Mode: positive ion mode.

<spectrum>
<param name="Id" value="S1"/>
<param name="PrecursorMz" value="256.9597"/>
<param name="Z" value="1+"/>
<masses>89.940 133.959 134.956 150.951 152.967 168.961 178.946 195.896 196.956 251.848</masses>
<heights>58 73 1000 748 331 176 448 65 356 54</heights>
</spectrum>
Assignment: Likely inorganic or metal-containing ion. tR 0.9 min.

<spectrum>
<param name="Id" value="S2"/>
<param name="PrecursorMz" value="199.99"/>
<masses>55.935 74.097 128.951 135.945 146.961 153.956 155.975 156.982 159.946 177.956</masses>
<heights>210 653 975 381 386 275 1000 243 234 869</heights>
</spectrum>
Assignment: Likely inorganic or metal-containing ion. tR 0.9 min.

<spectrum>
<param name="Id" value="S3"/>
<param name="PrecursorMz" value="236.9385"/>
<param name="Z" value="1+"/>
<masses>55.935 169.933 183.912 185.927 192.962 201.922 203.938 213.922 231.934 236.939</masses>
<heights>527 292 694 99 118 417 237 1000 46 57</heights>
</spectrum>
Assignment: Likely inorganic or metal-containing ion. tR 0.9 min.

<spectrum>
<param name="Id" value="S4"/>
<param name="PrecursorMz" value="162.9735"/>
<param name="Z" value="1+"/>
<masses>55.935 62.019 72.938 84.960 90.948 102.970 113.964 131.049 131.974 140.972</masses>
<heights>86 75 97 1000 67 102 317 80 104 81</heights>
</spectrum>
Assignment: Likely inorganic or metal-containing ion. tR 0.9 min.

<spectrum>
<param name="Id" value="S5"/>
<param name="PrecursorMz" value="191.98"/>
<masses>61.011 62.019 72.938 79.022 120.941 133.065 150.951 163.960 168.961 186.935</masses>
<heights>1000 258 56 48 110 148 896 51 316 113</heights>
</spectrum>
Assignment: Likely inorganic or metal-containing ion. tR 0.9 min.

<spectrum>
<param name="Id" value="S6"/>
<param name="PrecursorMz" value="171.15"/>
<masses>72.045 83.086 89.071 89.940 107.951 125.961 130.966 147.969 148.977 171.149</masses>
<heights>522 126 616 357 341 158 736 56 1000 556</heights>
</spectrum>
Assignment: Small ions: 89.071 C3H9N2O+, 83.086 C6H11+, 72.045 C3H6NO+. No confident formula. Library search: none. tR 0.9 min.

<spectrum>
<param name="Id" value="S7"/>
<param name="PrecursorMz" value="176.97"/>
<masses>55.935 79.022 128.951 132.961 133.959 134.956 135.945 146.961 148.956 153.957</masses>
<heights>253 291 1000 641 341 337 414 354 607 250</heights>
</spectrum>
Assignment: Likely inorganic or metal-containing ion. tR 0.9 min.

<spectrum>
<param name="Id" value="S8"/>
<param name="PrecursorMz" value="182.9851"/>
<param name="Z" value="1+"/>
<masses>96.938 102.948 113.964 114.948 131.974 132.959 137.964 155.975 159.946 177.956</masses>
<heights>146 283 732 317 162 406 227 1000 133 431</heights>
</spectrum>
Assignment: Likely inorganic or metal-containing ion. tR 0.9 min.

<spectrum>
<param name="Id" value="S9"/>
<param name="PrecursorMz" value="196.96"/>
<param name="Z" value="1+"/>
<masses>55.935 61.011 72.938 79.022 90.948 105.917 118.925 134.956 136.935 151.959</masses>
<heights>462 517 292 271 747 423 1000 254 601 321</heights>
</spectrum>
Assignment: Likely inorganic or metal-containing ion. tR 0.9 min.

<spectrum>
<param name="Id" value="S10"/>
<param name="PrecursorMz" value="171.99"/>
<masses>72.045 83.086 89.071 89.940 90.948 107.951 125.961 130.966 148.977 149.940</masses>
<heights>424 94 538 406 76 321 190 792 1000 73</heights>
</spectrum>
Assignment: Likely inorganic or metal-containing ion. tR 0.9 min.

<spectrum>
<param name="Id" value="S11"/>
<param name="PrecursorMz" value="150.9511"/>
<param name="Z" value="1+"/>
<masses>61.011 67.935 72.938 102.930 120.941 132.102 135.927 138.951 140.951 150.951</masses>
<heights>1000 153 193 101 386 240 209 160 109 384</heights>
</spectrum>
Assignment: Likely inorganic or metal-containing ion. A better scan would help confirm this. tR 0.9 min.

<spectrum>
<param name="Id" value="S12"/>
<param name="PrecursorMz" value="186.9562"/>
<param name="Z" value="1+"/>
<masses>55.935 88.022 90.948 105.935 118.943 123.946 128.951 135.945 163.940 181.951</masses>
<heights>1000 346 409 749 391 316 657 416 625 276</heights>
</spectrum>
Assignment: Likely inorganic or metal-containing ion. tR 0.9 min.

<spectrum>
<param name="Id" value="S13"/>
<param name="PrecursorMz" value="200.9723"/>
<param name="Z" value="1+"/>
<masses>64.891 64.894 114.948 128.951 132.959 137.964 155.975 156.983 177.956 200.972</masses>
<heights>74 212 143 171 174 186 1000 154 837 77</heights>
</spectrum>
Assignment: Likely inorganic or metal-containing ion. tR 0.9 min.

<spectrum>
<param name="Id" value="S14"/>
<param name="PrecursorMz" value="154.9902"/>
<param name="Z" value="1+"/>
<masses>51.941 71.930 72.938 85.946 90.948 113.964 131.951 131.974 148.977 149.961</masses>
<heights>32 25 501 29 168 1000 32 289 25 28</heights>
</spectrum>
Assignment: Likely inorganic or metal-containing ion. tR 0.9 min.

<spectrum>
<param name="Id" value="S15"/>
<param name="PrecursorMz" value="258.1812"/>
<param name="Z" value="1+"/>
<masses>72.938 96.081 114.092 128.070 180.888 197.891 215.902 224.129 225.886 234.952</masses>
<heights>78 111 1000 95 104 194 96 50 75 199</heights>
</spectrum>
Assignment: Small ions: 114.092 C6H12NO+, 96.081 C6H10N+. No confident formula. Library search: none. tR 1.0 min.

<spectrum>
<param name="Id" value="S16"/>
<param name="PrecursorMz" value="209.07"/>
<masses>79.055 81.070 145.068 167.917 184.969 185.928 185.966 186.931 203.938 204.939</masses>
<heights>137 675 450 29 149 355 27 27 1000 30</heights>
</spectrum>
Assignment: Small ions: 79.055 C6H7+. No confident formula. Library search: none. tR 1.0 min.

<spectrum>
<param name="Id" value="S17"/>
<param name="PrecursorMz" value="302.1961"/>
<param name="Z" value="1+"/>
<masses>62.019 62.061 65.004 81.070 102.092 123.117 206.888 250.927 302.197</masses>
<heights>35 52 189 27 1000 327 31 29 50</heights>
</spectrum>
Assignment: Small ions: 123.117 C9H15+, 102.092 C5H12NO+. No confident formula. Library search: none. tR 1.0 min.

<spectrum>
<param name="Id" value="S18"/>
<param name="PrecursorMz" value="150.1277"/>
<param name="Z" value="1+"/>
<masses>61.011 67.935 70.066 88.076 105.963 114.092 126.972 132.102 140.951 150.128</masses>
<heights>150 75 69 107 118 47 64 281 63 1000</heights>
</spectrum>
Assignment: Small ions: 70.066 C4H8N+. Possible markers: 70.066 (proline immonium). No confident formula. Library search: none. tR 1.1 min.

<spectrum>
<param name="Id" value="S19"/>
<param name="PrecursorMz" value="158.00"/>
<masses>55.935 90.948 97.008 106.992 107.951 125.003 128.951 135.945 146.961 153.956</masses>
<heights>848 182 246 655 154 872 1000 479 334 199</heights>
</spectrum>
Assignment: Likely inorganic or metal-containing ion. tR 1.2 min.

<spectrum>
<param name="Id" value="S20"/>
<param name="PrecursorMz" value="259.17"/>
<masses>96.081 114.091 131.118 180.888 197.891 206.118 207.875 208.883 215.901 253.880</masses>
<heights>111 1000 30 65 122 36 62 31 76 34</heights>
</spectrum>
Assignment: Small ions: 96.081 C6H10N+. No confident formula. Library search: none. tR 1.2 min.

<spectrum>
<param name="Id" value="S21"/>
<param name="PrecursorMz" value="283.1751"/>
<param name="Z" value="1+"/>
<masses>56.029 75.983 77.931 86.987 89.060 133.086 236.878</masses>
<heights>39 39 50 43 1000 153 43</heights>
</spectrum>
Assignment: Small ions: 133.086 C6H13O3+, 89.060 C4H9O2+. Possible markers: 133.086 (polyethylene glycol unit), 89.060 (polyethylene glycol unit). No confident formula. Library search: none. tR 1.2 min.

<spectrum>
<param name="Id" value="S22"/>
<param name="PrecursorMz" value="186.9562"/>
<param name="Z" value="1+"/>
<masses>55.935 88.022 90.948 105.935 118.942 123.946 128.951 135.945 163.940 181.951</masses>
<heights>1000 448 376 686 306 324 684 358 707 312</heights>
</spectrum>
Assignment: Likely inorganic or metal-containing ion. tR 1.3 min.

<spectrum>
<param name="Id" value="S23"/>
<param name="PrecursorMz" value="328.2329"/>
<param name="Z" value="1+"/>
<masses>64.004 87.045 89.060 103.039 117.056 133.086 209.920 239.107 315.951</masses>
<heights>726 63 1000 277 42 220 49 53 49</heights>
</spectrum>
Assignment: Small ions: 103.039 C4H7O3+, 89.060 C4H9O2+, 87.045 C4H7O2+. Possible markers: 89.060 (polyethylene glycol unit). No confident formula. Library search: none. tR 1.3 min.

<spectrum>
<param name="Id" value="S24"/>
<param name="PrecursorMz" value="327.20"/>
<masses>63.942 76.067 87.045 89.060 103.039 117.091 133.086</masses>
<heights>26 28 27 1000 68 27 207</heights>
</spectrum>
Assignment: Small ions: 133.086 C6H13O3+, 103.039 C4H7O3+, 89.060 C4H9O2+. Possible markers: 133.086 (polyethylene glycol unit), 89.060 (polyethylene glycol unit). No confident formula. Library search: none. tR 1.3 min.

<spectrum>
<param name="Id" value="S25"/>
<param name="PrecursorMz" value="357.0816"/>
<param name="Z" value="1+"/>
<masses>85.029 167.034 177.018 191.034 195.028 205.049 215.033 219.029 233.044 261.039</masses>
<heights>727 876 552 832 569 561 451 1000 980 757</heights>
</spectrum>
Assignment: Small ions: 85.029 C4H5O2+. No confident formula. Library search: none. tR 1.3 min.

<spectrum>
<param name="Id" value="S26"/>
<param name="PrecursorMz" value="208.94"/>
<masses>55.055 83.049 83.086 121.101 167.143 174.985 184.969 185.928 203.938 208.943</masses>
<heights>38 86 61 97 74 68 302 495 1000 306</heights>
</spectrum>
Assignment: Likely inorganic or metal-containing ion. tR 1.3 min.

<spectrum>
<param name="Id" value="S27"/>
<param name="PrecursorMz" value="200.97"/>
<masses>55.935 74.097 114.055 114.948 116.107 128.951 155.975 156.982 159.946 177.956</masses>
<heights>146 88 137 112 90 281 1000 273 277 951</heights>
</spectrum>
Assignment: Likely inorganic or metal-containing ion. tR 1.4 min.

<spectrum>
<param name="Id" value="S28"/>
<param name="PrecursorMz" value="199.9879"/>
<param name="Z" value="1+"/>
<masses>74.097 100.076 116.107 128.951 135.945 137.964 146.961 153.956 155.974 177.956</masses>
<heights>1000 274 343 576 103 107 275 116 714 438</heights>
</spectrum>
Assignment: Likely inorganic or metal-containing ion. tR 1.4 min.

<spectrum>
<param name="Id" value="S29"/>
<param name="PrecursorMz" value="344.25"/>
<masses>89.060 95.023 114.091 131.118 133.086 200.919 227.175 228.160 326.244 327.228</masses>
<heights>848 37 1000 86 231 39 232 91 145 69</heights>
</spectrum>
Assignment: Small ions: 131.118 C6H15N2O+, 114.091 C6H12NO+, 89.060 C4H9O2+. Possible markers: 89.060 (polyethylene glycol unit). No confident formula. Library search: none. tR 1.4 min.

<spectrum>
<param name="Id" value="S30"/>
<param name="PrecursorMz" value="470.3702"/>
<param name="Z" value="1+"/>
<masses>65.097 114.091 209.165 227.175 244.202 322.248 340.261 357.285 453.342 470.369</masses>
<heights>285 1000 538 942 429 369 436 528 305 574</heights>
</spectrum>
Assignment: Small ions: 114.091 C6H12NO+. No confident formula. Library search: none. tR 1.4 min.

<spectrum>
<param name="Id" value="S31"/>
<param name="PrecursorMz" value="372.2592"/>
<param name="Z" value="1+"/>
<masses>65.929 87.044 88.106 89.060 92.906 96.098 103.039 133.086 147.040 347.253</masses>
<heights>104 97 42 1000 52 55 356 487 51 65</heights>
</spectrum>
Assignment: Small ions: 133.086 C6H13O3+, 103.039 C4H7O3+, 89.060 C4H9O2+, 87.044 C4H7O2+. Possible markers: 133.086 (polyethylene glycol unit), 89.060 (polyethylene glycol unit). No confident formula. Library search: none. tR 1.4 min.

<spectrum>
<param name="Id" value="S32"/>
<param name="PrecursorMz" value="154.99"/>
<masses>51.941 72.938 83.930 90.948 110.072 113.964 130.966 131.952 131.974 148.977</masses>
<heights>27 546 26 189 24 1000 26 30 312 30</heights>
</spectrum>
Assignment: Likely inorganic or metal-containing ion. tR 1.4 min.

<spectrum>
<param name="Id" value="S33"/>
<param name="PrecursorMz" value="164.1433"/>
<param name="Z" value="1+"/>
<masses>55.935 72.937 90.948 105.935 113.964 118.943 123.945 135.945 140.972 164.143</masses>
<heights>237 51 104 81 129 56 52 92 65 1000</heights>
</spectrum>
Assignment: Likely inorganic or metal-containing ion. tR 1.4 min.

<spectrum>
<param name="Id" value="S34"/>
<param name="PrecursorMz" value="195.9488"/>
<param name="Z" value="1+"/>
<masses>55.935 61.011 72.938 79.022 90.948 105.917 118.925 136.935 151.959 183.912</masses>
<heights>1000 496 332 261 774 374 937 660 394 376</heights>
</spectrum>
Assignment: Likely inorganic or metal-containing ion. tR 1.5 min.

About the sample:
Organism: Euphorbiaceae
Acquired on: Q-Exactive Plus
Preparation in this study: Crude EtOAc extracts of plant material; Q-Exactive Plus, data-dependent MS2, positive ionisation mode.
Setting: New Caledonia
Method: Q-Exactive Plus, ddMS2, positive mode
Material: plant crude extract
Extract: ethyl acetate
Title: New Caledonian Euphorbiaceae part1
